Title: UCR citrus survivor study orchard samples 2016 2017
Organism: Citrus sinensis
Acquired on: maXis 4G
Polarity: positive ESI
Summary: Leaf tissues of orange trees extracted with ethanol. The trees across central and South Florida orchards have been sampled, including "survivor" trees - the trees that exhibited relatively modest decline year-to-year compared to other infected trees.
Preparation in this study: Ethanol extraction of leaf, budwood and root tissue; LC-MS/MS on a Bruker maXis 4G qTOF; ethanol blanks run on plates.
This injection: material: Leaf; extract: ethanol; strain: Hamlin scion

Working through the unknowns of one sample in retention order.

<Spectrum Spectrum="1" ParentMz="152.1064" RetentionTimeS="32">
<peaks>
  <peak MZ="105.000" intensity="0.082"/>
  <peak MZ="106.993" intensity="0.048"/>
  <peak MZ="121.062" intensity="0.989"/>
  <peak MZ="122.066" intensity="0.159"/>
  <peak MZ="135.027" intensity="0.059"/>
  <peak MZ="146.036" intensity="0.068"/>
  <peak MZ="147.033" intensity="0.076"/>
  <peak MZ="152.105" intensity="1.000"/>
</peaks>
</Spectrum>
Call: Tentative composition C9H14NO+. This scan alone may not settle the call.

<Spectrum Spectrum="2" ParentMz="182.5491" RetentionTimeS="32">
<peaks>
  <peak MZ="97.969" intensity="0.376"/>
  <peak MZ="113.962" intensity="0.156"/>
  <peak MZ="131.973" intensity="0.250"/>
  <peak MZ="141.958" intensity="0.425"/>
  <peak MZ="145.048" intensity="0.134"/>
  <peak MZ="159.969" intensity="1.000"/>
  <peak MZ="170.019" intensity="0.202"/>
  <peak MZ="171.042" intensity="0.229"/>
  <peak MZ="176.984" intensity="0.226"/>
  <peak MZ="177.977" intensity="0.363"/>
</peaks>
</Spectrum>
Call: Likely inorganic or metal-containing ion. This scan alone may not settle the call. Estimated probability 0.78.

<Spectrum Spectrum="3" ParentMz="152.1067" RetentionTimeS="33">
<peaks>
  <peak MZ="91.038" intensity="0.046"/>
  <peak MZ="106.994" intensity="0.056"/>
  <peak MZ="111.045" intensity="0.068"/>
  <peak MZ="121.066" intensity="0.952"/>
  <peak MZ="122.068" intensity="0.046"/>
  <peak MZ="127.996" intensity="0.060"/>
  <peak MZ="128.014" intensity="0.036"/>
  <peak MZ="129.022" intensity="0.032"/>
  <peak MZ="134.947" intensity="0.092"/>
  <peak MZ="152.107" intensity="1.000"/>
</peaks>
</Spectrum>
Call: Composition C9H14NO+; not identified further. This scan alone may not settle the call.
